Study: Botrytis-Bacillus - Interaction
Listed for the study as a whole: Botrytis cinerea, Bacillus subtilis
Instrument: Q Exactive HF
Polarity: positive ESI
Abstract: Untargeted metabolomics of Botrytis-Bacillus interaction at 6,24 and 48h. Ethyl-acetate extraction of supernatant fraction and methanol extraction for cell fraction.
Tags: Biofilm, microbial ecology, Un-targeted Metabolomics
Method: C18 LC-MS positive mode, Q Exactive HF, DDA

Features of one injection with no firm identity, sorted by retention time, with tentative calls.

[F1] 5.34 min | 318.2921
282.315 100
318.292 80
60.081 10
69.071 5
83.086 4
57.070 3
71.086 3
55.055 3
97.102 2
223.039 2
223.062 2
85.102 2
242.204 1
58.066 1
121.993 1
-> Ion formula probably C19H41ClN+. This scan alone may not settle the call.
Fragment ions: 318.292 C19H41ClN+ (precursor) | 282.315 C19H40N+ loss of HCl | 69.071 C5H9+ | 60.081 C3H10N+

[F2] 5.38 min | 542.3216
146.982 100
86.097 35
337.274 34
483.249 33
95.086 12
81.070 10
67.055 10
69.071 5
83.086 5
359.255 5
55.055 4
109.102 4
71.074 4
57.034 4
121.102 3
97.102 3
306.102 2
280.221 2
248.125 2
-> Likely the lipid LPC 18:2 (C26H50NO7P, [M+Na]+).
Fragment ions: 483.249 C23H41NaO7P+ loss of C3H9N | 337.274 C21H37O3+ | 146.982 C2H5NaO4P+ | 109.102 C8H13+ | 95.086 C7H11+ | 86.097 C5H12N+ | 83.086 C6H11+ | 81.070 C6H9+ | 69.071 C5H9+ | 67.055 C5H7+ | 55.055 C4H7+

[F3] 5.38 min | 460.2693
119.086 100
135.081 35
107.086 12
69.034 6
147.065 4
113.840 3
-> Composition C26H38NO6+; not identified further. This scan alone may not settle the call.
Fragment ions: 147.065 C6H11O4+ | 135.081 C9H11O+ | 119.086 C9H11+ | 107.086 C8H11+ | 69.034 C4H5O+

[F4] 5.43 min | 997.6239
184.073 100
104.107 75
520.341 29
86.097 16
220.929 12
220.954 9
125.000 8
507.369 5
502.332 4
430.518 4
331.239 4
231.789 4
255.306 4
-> Fragments with one fitting formula: 104.107 C5H14NO+, 86.097 C5H12N+. Commonly read as 104.107 (choline), though other structures fit. Formula: undetermined. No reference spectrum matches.

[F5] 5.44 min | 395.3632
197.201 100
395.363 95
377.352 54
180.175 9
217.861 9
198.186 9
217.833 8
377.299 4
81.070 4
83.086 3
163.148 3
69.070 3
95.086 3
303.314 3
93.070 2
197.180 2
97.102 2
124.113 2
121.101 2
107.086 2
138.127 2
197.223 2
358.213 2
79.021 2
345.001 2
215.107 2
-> Ion formula probably C24H47N2O2+.
Fragment ions: 395.363 C24H47N2O2+ (precursor) | 198.186 C12H24NO+ | 197.201 C12H25N2+ | 180.175 C12H22N+
Structure candidates for C24H46N2O2 [M+H]+, most likely first: 1,14-diazacyclohexacosane-2,15-dione, O=C1CCCCCCCCCCCNC(=O)CCCCCCCCCCCN1 (0.35) | other (0.65)

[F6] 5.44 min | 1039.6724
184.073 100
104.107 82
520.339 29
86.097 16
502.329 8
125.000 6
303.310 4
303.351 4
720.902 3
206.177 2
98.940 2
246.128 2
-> Ion formula probably C52H101N2O14P2+.
Fragment ions: 502.329 C26H49NO6P+ | 184.073 C5H15NO4P+ | 125.000 C2H6O4P+ | 104.107 C5H14NO+ | 86.097 C5H12N+

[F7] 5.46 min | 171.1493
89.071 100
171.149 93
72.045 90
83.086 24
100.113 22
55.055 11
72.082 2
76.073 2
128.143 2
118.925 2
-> Likely formula C9H18N2O ([M+H]+, ion C9H19N2O+).
Fragment ions: 171.149 C9H19N2O+ (precursor) | 100.113 C6H14N+ loss of C3H5NO | 89.071 C3H9N2O+ loss of C6H10 | 83.086 C6H11+ loss of C3H8N2O | 72.045 C3H6NO+ loss of C6H13N | 55.055 C4H7+
Structure candidates for C9H18N2O [M+H]+, most likely first: 3-Cyclohexyl-1,1-dimethylurea, CN(C)C(=O)NC1CCCCC1 (0.28) | other (0.72)

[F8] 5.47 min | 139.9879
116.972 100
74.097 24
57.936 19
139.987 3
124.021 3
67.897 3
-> Likely inorganic or metal-containing ion.

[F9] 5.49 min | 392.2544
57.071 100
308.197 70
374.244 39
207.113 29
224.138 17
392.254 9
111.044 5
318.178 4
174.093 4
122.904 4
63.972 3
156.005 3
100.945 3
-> Likely formula C21H33N3O4 ([M+H]+, ion C21H34N3O4+).
Fragment ions: 392.254 C21H34N3O4+ (precursor) | 207.113 C11H15N2O2+ | 111.044 C6H7O2+ | 57.071 C4H9+
Structure candidates for C21H33N3O4 [M+H]+, most likely first: CC(C)(C)C(=O)Nc1cc(NC(=O)C(C)(C)C)c(O)c(NC(=O)C(C)(C)C)c1 (in silico) (0.19) | other (0.81)

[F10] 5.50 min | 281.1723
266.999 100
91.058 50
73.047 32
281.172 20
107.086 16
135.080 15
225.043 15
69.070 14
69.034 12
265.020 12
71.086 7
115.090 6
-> Likely siloxane background ion.

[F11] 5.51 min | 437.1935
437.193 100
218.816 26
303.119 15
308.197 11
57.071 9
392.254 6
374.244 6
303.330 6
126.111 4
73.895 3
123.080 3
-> Composition C24H30NaO6+; not identified further. This scan alone may not settle the call.

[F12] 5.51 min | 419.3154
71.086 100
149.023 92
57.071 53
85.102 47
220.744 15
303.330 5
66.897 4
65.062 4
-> Likely formula C26H42O4 ([M+H]+, ion C26H43O4+). Likely class: Benzene and substituted derivatives.
Fragment ions: 149.023 C8H5O3+ | 85.102 C6H13+ | 71.086 C5H11+ | 57.071 C4H9+
Structure candidates for C26H42O4 [M+H]+, most likely first: Diisononyl phthalate, CC(C)CCCCCCOC(=O)c1ccccc1C(=O)OCCCCCCC(C)C (0.30) | Bis(3,5,5-trimethylhexyl) phthalate, CC(CCOC(=O)c1ccccc1C(=O)OCCC(C)CC(C)(C)C)CC(C)(C)C (0.05) | bis(2,4-dimethylheptyl) benzene-1,2-dicarboxylate, CCCC(C)CC(C)COC(=O)c1ccccc1C(=O)OCC(C)CC(C)CCC (0.03) | other (0.62)

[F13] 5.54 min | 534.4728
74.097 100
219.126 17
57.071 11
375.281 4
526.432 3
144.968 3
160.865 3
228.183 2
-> Fragments with one fitting formula: 74.097 C4H12N+, 57.071 C4H9+. Tentative formulas, best first: C30H64NO6+ (score 0.58, explains 67%). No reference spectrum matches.

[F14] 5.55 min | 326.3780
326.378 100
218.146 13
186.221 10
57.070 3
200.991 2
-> Ion formula probably C22H48N+.

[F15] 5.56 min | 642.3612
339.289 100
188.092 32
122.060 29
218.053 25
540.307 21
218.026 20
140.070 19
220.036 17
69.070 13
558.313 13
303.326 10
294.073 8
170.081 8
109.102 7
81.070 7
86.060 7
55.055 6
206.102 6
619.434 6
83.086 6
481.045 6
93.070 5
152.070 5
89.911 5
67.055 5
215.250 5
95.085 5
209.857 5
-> Fragments with one fitting formula: 122.060 C7H8NO+, 109.102 C8H13+, 86.060 C4H8NO+, 83.086 C6H11+, 81.070 C6H9+, 69.070 C5H9+, 55.055 C4H7+. Formula: undetermined. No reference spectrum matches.

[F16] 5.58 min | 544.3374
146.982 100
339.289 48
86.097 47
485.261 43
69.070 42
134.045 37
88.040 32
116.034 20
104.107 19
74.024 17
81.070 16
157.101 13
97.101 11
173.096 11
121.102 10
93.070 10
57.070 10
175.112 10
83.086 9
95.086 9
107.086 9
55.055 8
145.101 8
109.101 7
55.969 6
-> Likely the lipid LPC 18:1 (C26H52NO7P, [M+Na]+).
Fragment ions: 339.289 C19H40NaO3+ | 175.112 C12H15O+ | 173.096 C12H13O+ | 157.101 C12H13+ | 146.982 C2H5NaO4P+ | 134.045 C4H8NO4+ | 121.102 C9H13+ | 116.034 C4H6NO3+ | 109.101 C8H13+ | 107.086 C8H11+ | 104.107 C5H14NO+ | 97.101 C7H13+ | 95.086 C7H11+ | 93.070 C7H9+ | 88.040 C3H6NO2+ | 86.097 C5H12N+ | 83.086 C6H11+ | 81.070 C6H9+ | 74.024 C2H4NO2+ | 69.070 C5H9+ | 57.070 C4H9+ | 55.055 C4H7+

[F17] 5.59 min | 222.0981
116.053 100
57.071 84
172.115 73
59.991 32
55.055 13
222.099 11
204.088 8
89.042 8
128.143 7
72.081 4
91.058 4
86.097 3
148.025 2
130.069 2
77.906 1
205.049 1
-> Tentatively hydroxy N,N-dibutylcarbamodithioate, CCCCN(CCCC)C(=S)SO (C9H19NOS2, [M+H]+). Likely class: Organonitrogen compounds.
Fragment ions: 222.099 C9H20NOS2+ (precursor) | 204.088 C9H18NS2+ loss of H2O | 172.115 C9H18NS+ loss of H2OS | 128.143 C8H18N+ loss of CH2OS2 | 116.053 C5H10NS+ | 89.042 C4H9S+ | 59.991 CH2NS+ | 57.071 C4H9+ | 55.055 C4H7+
Structure candidates for C9H19NOS2 [M+H]+, most likely first: hydroxy N,N-dibutylcarbamodithioate, CCCCN(CCCC)C(=S)SO (0.60) | other (0.40)

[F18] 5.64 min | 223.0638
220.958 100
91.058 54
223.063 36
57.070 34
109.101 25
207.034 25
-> Likely metal adduct ion. This scan alone may not settle the call.

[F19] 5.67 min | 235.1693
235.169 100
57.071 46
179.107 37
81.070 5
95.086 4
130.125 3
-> Likely 3,5-Ditert-butyl-4-hydroxybenzaldehyde, CC(C)(C)c1cc(C=O)cc(C(C)(C)C)c1O (C15H22O2, [M+H]+).
Fragment ions: 235.169 C15H23O2+ (precursor) | 179.107 C11H15O2+ (piece *c1cc(C=O)cc(C(C)(C)C)c1O) | 95.086 C7H11+ | 81.070 C6H9+ | 57.071 C4H9+ (piece *C(C)(C)C)
Structure candidates for C15H22O2 [M+H]+, most likely first: 3,5-Ditert-butyl-4-hydroxybenzaldehyde, CC(C)(C)c1cc(C=O)cc(C(C)(C)C)c1O (0.88) | 3,5-Di-tert-butylsalicylaldehyde, CC(C)(C)c1cc(C=O)c(O)c(C(C)(C)C)c1 (0.06) | other (0.06)
